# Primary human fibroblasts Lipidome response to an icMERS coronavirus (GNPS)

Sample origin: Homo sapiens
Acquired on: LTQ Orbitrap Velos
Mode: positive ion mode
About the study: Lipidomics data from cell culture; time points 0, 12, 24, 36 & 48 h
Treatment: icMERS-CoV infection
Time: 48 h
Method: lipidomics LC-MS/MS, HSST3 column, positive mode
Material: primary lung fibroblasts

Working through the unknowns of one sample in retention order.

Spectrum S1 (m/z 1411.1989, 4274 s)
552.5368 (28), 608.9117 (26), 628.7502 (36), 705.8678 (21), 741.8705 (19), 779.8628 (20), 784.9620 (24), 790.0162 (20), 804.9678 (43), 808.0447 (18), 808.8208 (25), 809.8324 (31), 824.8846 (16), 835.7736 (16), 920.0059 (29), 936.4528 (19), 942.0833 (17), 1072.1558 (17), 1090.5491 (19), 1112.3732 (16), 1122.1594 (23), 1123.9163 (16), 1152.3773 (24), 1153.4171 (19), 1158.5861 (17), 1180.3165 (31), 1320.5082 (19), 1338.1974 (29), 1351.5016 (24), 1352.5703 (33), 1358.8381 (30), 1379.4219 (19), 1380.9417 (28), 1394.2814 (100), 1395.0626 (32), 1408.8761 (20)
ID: Ion formula probably C98H156NO4+. This ion alone may not settle the call. Some main peaks are unassigned, so the spectrum may be mixed.

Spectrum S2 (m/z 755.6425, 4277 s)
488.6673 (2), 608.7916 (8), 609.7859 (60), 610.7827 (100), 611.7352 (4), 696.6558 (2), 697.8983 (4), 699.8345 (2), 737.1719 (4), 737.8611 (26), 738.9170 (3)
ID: Ion formula probably C51H83N2O2+. This ion alone may not settle the call. Some main peaks are unassigned, so the spectrum may be mixed.

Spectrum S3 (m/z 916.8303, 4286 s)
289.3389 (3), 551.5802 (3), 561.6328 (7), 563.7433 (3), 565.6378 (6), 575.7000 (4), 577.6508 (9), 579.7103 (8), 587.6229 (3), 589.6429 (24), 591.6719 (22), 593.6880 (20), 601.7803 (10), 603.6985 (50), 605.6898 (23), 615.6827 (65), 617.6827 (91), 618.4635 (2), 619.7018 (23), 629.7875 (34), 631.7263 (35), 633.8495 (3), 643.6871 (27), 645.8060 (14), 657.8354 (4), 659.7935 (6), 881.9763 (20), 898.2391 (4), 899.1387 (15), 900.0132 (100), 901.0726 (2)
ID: Ion formula probably C58H110NO6+.

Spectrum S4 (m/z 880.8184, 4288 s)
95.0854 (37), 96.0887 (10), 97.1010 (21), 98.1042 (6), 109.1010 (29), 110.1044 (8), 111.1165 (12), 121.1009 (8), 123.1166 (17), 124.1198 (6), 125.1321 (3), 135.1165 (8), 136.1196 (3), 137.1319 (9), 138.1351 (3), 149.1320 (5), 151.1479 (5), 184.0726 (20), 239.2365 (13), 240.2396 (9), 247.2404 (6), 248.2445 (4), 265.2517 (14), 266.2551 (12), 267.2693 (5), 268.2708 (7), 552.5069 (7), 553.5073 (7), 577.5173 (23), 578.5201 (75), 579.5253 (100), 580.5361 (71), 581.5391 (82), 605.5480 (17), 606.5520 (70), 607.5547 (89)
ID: By mass alone: 151.1479 C11H19+, 137.1319 C10H17+, 135.1165 C10H15+, 123.1166 C9H15+, 121.1009 C9H13+, 111.1165 C8H15+, 109.1010 C8H13+, 97.1010 C7H13+, 95.0854 C7H11+. Formula: undetermined. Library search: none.

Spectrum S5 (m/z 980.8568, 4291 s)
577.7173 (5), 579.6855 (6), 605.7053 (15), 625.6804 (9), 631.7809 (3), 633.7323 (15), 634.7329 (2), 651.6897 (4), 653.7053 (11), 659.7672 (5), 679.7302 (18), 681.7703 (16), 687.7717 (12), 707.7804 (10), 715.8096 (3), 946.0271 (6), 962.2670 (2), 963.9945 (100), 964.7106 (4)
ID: Ion formula probably C63H114NO6+. This scan alone may not settle the call. Some main peaks are unassigned, so the spectrum may be mixed.

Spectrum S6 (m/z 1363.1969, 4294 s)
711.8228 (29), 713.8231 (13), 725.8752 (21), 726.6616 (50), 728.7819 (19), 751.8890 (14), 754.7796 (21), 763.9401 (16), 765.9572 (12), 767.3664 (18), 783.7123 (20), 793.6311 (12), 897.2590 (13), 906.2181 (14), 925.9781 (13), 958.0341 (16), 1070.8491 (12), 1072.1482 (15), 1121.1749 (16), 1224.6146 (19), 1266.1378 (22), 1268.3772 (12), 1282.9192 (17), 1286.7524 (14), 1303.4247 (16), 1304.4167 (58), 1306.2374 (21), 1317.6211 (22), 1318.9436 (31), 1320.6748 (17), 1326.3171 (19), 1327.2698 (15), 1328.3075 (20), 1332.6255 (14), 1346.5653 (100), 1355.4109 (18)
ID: The ion is C94H156NO4+. This ion alone may not settle the call. Some main peaks are unassigned, so the spectrum may be mixed.

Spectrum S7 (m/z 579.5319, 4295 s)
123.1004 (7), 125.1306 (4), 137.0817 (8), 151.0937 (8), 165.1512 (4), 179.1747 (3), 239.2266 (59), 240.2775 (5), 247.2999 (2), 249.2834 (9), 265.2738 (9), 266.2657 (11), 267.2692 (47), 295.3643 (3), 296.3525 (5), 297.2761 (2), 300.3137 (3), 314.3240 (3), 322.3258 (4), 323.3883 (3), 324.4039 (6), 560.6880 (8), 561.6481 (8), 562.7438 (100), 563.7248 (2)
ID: The ion is C37H71O4+. This scan alone may not settle the call.

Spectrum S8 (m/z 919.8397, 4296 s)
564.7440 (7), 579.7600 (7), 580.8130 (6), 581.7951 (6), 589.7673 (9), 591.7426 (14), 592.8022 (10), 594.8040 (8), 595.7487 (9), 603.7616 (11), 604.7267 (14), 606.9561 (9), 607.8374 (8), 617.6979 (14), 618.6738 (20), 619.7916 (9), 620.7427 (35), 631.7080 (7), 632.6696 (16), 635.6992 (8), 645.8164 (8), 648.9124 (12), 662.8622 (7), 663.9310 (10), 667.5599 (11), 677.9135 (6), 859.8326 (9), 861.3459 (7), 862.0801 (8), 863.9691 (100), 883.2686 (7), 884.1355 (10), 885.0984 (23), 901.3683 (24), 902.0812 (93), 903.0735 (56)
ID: Ion formula probably C57H111N2O6+. This ion alone may not settle the call.
